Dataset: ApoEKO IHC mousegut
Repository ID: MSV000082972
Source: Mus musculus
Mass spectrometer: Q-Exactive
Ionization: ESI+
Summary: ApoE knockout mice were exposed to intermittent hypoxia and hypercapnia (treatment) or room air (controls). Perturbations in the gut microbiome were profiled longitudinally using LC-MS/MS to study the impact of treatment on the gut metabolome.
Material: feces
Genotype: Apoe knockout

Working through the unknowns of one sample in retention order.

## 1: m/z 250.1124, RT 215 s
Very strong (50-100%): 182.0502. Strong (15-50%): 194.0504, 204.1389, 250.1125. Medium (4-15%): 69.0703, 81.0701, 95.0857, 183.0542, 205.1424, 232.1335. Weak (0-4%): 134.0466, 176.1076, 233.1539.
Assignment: Tentatively N-(3-methylbut-2-enyl)-2-methylsulfanyl-7H-purin-6-amine, CSc1nc(NCC=C(C)C)c2[nH]cnc2n1 (C11H15N5S, [M+H]+). Likely class: Imidazopyrimidines.
Structure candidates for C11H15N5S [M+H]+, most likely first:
- N-(3-methylbut-2-enyl)-2-methylsulfanyl-7H-purin-6-amine, CSc1nc(NCC=C(C)C)c2[nH]cnc2n1: 0.67
- something else: 0.33
Fragment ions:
- 69.0703: C5H9+ (C6H7N5S lost)
- 81.0701: C6H9+ (C5H7N5S lost)
- 95.0857: C7H11+ (C4H5N5S lost)
- 182.0502: C6H8N5S+ (C5H8 lost)
- 194.0504: C7H8N5S+ (C4H8 lost)
- 250.1125: C11H16N5S+ precursor

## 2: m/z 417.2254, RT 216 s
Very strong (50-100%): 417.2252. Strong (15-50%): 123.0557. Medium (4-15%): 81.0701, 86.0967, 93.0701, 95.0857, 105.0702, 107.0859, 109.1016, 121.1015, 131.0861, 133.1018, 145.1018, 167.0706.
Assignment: Tentative formulas, best first: C20H29N6O4+, score 0.56. Top candidate: [M+H]+ of C20H28N6O4. If C20H29N6O4+: fragment formulas: 167.0706 C9H11O3+, 145.1018 C11H13+, 133.1018 C10H13+, 131.0861 C10H11+, 123.0557 C6H7N2O+, 109.1016 C8H13+, 107.0859 C8H11+, 105.0702 C8H9+, 95.0857 C7H11+, 93.0701 C7H9+, 86.0967 C5H12N+, 81.0701 C6H9+.

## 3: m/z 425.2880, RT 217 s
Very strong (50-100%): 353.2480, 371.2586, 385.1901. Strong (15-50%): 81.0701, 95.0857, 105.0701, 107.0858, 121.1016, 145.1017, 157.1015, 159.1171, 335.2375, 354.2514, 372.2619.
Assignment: Fragments with one fitting formula: 159.1171 C12H15+, 157.1015 C12H13+, 145.1017 C11H13+, 107.0858 C8H11+, 105.0701 C8H9+, 95.0857 C7H11+, 81.0701 C6H9+.

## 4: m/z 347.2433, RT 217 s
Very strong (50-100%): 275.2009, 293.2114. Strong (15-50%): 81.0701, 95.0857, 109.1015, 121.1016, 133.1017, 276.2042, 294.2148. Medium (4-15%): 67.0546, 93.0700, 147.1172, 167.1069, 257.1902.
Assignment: Likely formula C18H34O6 ([M+H]+, ion C18H35O6+). Likely class: Fatty Acyls.
Structure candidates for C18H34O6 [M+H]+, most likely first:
- Phloionic acid, O=C(O)CCCCCCCC(O)C(O)CCCCCCCC(=O)O: 0.30
- something else: 0.70
Fragment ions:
- 67.0546: C5H7+
- 81.0701: C6H9+
- 93.0700: C7H9+
- 95.0857: C7H11+
- 109.1015: C8H13+
- 133.1017: C10H13+
- 147.1172: C11H15+
- 167.1069: C10H15O2+ (C8H20O4 lost)
- 257.1902: C18H25O+ (H10O5 lost)
- 275.2009: C18H27O2+ (H8O4 lost)
- 293.2114: C18H29O3+ (3 H2O lost)

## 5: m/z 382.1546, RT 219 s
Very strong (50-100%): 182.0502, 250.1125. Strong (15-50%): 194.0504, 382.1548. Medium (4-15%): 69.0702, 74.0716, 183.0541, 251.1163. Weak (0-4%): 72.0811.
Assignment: Likely CSc1nc(NCC=C(C)C)c2ncn(C3OC(CO)C(O)C3O)c2n1 (C16H23N5O4S, [M+H]+). Likely class: Purine nucleosides.
Structure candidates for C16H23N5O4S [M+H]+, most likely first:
- CSc1nc(NCC=C(C)C)c2ncn(C3OC(CO)C(O)C3O)c2n1: 0.75
- something else: 0.25
Fragment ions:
- 69.0702: C5H9+ (*CC=C(C)C)
- 182.0502: C6H8N5S+
- 194.0504: C7H8N5S+ (C9H16O4 lost)
- 250.1125: C11H16N5S+ (*n1cnc2c(NCC=C(C)C)nc(SC)nc21)
- 382.1548: C16H24N5O4S+ precursor

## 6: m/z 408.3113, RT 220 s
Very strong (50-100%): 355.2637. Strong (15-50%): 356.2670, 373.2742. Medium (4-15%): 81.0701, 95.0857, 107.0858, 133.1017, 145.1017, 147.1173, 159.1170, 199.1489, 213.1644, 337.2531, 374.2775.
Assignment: Tentatively 7alpha-hydroxy-3-oxo-5beta-cholan-24-oate, CC(CCC(=O)O)C1CCC2C3C(O)CC4CC(=O)CCC4(C)C3CCC12C or a related isomer (C24H38O4, [M+NH4]+). Likely class: Steroids and steroid derivatives.
Structure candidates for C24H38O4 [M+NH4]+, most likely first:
- Apocholic acid, CC(CCC(=O)O)C1CCC2=C3CCC4CC(O)CCC4(C)C3CC(O)C21C: 0.30
- 7alpha-hydroxy-3-oxo-5beta-cholan-24-oate, CC(CCC(=O)O)C1CCC2C3C(O)CC4CC(=O)CCC4(C)C3CCC12C: 0.12
- something else: 0.58
Fragment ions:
- 81.0701: C6H9+
- 95.0857: C7H11+
- 107.0858: C8H11+
- 133.1017: C10H13+
- 145.1017: C11H13+
- 147.1173: C11H15+
- 159.1170: C12H15+
- 199.1489: C15H19+
- 213.1644: C16H21+ (C8H21NO4 lost)
- 337.2531: C24H33O+ (H9NO3 lost)
- 355.2637: C24H35O2+ (2 H2O + NH3 lost)
- 373.2742: C24H37O3+ (H2O + NH3 lost)

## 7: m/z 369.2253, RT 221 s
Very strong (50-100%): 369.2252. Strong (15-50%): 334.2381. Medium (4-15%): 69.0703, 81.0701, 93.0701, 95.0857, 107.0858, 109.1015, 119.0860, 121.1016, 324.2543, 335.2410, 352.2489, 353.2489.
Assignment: Best ion formula, uncertain: C18H34NaO6+.
Fragment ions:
- 69.0703: C5H9+
- 81.0701: C6H9+
- 93.0701: C7H9+
- 95.0857: C7H11+
- 107.0858: C8H11+
- 109.1015: C8H13+
- 119.0860: C9H11+
- 369.2252: C18H34NaO6+ precursor

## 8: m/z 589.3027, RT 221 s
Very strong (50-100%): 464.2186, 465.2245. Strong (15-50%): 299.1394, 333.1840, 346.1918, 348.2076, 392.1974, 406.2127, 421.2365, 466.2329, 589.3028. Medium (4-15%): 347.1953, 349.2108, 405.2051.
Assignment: Likely formula C33H40N4O6 ([M+H]+, ion C33H41N4O6+). Likely class: Tetrapyrroles and derivatives.
Structure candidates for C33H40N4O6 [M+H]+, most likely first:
- CC=C1C(=CC2=NC(=Cc3[nH]c(CC4NC(=O)C(CC)=C4C)c(C)c3CCC(=O)O)C(CCC(=O)O)=C2C)NC(=O)C1C (in silico): 0.10
- something else: 0.90
Fragment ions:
- 299.1394: C17H19N2O3+
- 333.1840: C21H23N3O+•
- 346.1918: C22H24N3O+
- 348.2076: C22H26N3O+
- 392.1974: C23H26N3O3+ (C10H15NO3 lost)
- 405.2051: C24H27N3O3+•
- 406.2127: C24H28N3O3+ (C9H13NO3 lost)
- 421.2365: C25H31N3O3+•
- 464.2186: C26H30N3O5+ (C7H11NO lost)
- 589.3028: C33H41N4O6+ precursor

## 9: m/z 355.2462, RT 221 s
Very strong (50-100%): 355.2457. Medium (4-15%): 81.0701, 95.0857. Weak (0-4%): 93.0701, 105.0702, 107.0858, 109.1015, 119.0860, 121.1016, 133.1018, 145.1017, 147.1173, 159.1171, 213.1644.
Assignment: Likely formula C18H36O5 ([M+Na]+, ion C18H36NaO5+). Likely class: Fatty Acyls. This ion alone may not settle the call.
Fragment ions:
- 81.0701: C6H9+
- 93.0701: C7H9+
- 95.0857: C7H11+
- 105.0702: C8H9+
- 107.0858: C8H11+
- 109.1015: C8H13+
- 119.0860: C9H11+
- 133.1018: C10H13+
- 145.1017: C11H13+
- 147.1173: C11H15+
- 159.1171: C12H15+ (C6H21NaO5 lost)
- 213.1644: C16H21+ (C2H15NaO5 lost)
- 355.2457: C18H36NaO5+ precursor

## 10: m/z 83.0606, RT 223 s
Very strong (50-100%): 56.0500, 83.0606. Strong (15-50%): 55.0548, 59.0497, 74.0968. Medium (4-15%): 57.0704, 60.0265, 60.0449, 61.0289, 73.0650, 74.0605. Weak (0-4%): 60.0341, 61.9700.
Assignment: Tentatively Fomepizole, Cc1cn[nH]c1 (C4H6N2, [M+H]+). Likely class: Azoles.
Structure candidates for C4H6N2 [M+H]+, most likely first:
- Fomepizole, Cc1cn[nH]c1: 0.63
- 4-methylimidazole, Cc1cnc[nH]1: 0.06
- something else: 0.31
Fragment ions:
- 56.0500: C3H6N+ (HCN lost)
- 83.0606: C4H7N2+ precursor

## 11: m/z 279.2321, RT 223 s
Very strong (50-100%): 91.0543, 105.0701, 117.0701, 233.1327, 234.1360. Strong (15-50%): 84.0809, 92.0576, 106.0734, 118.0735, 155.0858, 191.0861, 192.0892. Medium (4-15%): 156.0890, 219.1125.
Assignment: Fragments with one fitting formula: 105.0701 C8H9+, 91.0543 C7H7+. Often a marker: 91.0543 (benzyl or tropylium); isomers are possible.

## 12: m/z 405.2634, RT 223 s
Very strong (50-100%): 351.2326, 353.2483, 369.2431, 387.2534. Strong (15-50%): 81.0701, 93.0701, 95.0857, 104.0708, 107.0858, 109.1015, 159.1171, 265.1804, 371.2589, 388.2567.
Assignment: Likely formula C24H36O5 ([M+H]+, ion C24H37O5+). Likely class: Steroids and steroid derivatives.
Structure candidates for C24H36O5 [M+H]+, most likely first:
- 6,7-diketolithocholic acid, CC(CCC(=O)O)C1CCC2C3C(=O)C(=O)C4CC(O)CCC4(C)C3CCC12C: 0.08
- 3alpha,12alpha-Dihydroxy-6-oxo-5beta-chol-7-en-24-oic Acid, CC(CCC(=O)O)C1CCC2C3=CC(=O)C4CC(O)CCC4(C)C3CC(O)C21C: 0.06
- 2beta,3beta-Dihydroxy-6-oxo-5alpha-chol-7-en-24-oic acid, CC(CCC(=O)O)C1CCC2C3=CC(=O)C4CC(O)C(O)CC4(C)C3CCC21C: 0.05
- something else: 0.81
Fragment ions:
- 81.0701: C6H9+
- 93.0701: C7H9+
- 95.0857: C7H11+
- 107.0858: C8H11+
- 109.1015: C8H13+
- 159.1171: C12H15+
- 265.1804: C16H25O3+ (C8H12O2 lost)
- 351.2326: C24H31O2+ (3 H2O lost)
- 369.2431: C24H33O3+ (2 H2O lost)
- 387.2534: C24H35O4+ (H2O lost)

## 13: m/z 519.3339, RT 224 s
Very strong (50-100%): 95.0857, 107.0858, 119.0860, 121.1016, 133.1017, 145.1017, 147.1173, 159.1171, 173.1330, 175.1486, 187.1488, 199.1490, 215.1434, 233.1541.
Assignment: Fragments with one fitting formula: 173.1330 C13H17+, 159.1171 C12H15+, 147.1173 C11H15+, 145.1017 C11H13+, 133.1017 C10H13+, 119.0860 C9H11+, 107.0858 C8H11+, 95.0857 C7H11+. Tentative formulas, best first: C31H43N4O3+, score 0.23.

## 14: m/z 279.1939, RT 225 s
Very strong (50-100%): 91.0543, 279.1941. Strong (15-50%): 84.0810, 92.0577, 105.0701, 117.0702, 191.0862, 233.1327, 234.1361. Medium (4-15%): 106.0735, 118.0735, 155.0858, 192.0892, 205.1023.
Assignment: Composition C20H24N+; not identified further. Likely class: Dibenzocycloheptenes. What was isolated is the M+1 isotope of that ion.

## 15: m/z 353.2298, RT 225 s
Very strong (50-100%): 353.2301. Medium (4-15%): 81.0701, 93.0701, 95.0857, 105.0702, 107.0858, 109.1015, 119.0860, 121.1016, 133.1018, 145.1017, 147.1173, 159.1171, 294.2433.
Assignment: Best ion formula, uncertain: C18H34NaO5+. This scan alone may not settle the call.
Fragment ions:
- 81.0701: C6H9+
- 93.0701: C7H9+
- 95.0857: C7H11+
- 105.0702: C8H9+
- 107.0858: C8H11+
- 109.1015: C8H13+
- 119.0860: C9H11+
- 133.1018: C10H13+
- 145.1017: C11H13+
- 147.1173: C11H15+
- 159.1171: C12H15+ (C6H19NaO5 lost)
- 353.2301: C18H34NaO5+ precursor

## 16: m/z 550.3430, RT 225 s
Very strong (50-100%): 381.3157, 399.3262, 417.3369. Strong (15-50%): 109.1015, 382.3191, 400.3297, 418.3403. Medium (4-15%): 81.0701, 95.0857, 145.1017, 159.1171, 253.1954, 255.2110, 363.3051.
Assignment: Likely formula C27H48O8S ([M+NH4]+, ion C27H52NO8S+).

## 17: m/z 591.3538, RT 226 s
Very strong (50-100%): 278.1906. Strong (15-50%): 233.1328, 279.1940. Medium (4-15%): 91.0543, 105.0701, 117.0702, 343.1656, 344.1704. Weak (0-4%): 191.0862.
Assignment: Fragments with one fitting formula: 117.0702 C9H9+, 105.0701 C8H9+, 91.0543 C7H7+.

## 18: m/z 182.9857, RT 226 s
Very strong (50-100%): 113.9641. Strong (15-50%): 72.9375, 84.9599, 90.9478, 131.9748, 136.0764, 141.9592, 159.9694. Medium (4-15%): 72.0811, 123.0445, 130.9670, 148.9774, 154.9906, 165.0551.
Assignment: Likely inorganic or metal-containing ion.

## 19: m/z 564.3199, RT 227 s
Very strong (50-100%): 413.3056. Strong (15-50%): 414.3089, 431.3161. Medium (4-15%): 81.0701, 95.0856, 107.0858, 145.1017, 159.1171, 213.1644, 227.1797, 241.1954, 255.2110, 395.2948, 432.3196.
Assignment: Likely formula C27H46O9S ([M+NH4]+, ion C27H50NO9S+).

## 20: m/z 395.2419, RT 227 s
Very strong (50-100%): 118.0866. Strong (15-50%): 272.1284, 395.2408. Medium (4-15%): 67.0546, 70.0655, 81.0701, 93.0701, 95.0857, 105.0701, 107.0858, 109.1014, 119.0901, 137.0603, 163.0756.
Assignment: Best ion formula, uncertain: C20H36NaO6+. This scan alone may not settle the call. Some main peaks are unassigned, so the spectrum may be mixed.

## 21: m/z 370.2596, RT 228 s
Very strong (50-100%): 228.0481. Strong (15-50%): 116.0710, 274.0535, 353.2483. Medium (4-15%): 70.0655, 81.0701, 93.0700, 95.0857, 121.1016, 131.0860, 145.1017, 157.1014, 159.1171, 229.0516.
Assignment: Composition C20H36NO5+; not identified further. This scan alone may not settle the call. Some main peaks are unassigned, so the spectrum may be mixed.

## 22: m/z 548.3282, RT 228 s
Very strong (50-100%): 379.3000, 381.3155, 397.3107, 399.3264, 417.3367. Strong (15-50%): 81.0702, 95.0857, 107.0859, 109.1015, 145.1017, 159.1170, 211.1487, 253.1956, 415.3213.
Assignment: Fragments with one fitting formula: 159.1170 C12H15+, 145.1017 C11H13+, 109.1015 C8H13+, 107.0859 C8H11+, 95.0857 C7H11+, 81.0702 C6H9+.

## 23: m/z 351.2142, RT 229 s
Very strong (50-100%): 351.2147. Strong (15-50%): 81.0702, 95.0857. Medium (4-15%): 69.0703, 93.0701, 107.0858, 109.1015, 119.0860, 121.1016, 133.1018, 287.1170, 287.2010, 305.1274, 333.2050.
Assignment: Best ion formula, uncertain: C18H32NaO5+. This ion alone may not settle the call.
Fragment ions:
- 69.0703: C5H9+
- 81.0702: C6H9+
- 93.0701: C7H9+
- 95.0857: C7H11+
- 107.0858: C8H11+
- 109.1015: C8H13+
- 119.0860: C9H11+
- 133.1018: C10H13+
- 333.2050: C18H30NaO4+ (H2O lost)
- 351.2147: C18H32NaO5+ precursor

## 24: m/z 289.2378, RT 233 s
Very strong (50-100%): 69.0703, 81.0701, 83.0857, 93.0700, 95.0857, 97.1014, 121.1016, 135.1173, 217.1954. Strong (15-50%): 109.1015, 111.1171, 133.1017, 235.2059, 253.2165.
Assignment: Likely formula C16H32O4 ([M+H]+, ion C16H33O4+). Likely class: Fatty Acyls.
Structure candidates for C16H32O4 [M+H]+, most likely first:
- 10,16-dihydroxyhexadecanoic acid, O=C(O)CCCCCCCCC(O)CCCCCCO: 0.13
- 9,16-dihydroxy-palmitic acid, O=C(O)CCCCCCCC(O)CCCCCCCO: 0.05
- 11,16-dihydroxyhexadecanoic acid, O=C(O)CCCCCCCCCC(O)CCCCCO: 0.03
- something else: 0.79
Fragment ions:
- 69.0703: C5H9+
- 81.0701: C6H9+
- 83.0857: C6H11+
- 93.0700: C7H9+ (C9H24O4 lost)
- 95.0857: C7H11+ (C9H22O4 lost)
- 97.1014: C7H13+ (C9H20O4 lost)
- 109.1015: C8H13+ (C8H20O4 lost)
- 111.1171: C8H15+ (C8H18O4 lost)
- 133.1017: C10H13+ (C6H20O4 lost)
- 135.1173: C10H15+ (C6H18O4 lost)
- 217.1954: C16H25+ (H8O4 lost)
- 235.2059: C16H27O+ (3 H2O lost)
- 253.2165: C16H29O2+ (2 H2O lost)

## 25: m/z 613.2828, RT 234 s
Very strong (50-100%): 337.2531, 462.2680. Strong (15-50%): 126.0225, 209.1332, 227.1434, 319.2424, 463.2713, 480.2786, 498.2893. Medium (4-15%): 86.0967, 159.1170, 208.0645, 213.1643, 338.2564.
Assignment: Composition C26H49N2O10S2+; not identified further. Likely class: Steroids and steroid derivatives.
Fragment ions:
- 86.0967: C5H12N+
- 126.0225: C2H8NO3S+
- 159.1170: C12H15+
- 208.0645: C7H14NO4S+
- 213.1643: C16H21+
- 227.1434: C16H19O+

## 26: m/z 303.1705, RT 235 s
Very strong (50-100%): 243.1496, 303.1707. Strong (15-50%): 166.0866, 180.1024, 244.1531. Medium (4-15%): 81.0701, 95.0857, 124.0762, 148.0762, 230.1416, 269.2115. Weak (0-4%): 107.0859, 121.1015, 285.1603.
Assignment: Tentatively CCC1=C(C)C(=O)NC1=Cc1[nH]c(C)c(CCC(=O)O)c1C or a related isomer (C17H22N2O3, [M+H]+). Likely class: Tetrapyrroles and derivatives.
Structure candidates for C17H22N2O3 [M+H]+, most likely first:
- CCC1=C(C)C(=O)NC1=Cc1[nH]c(C)c(CCC(=O)O)c1C: 0.29
- CCC1=C(CC)C(=Cc2[nH]cc(CCC(=O)O)c2C)NC1=O: 0.05
- CCC1=C(C)C(=O)NC1=Cc1cc(C)c(CCCC(=O)O)[nH]1: 0.04
- something else: 0.62
Fragment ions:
- 81.0701: C6H9+
- 95.0857: C7H11+
- 107.0859: C8H11+ (C9H12N2O3 lost)
- 124.0762: C7H10NO+ (C10H13NO2 lost)
- 148.0762: C9H10NO+ (C8H13NO2 lost)
- 166.0866: C9H12NO2+ (C8H11NO lost)
- 180.1024: C10H14NO2+ (C7H9NO lost)
- 243.1496: C15H19N2O+ (C2H4O2 lost)
- 285.1603: C17H21N2O2+ (H2O lost)
- 303.1707: C17H23N2O3+ precursor

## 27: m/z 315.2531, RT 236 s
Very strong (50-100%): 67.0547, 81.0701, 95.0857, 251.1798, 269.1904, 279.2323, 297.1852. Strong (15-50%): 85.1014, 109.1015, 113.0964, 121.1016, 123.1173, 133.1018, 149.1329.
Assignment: Neutral losses: 2 H2O to 279.2323. Fragments with one fitting formula: 123.1173 C9H15+, 113.0964 C7H13O+, 109.1015 C8H13+, 95.0857 C7H11+, 85.1014 C6H13+, 81.0701 C6H9+, 67.0547 C5H7+.

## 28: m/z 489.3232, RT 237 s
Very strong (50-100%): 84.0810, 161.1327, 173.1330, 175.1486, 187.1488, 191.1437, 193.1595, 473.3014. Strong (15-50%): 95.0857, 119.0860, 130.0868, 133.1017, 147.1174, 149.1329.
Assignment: Fragments with one fitting formula: 173.1330 C13H17+, 161.1327 C12H17+, 149.1329 C11H17+, 147.1174 C11H15+, 133.1017 C10H13+, 130.0868 C6H12NO2+, 119.0860 C9H11+, 95.0857 C7H11+, 84.0810 C5H10N+. Often a marker: 84.0810 (lysine or pipecolate immonium); isomers are possible. Tentative formulas, best first: C30H41N4O2+, score 0.24.

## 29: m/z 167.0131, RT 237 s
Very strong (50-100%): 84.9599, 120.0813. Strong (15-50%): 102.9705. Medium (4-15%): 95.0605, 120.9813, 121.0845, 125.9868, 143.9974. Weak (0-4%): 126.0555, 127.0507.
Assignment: Probably not a sample metabolite as such: calcium adduct ion, CaC5H7N2O2+. This scan alone may not settle the call.
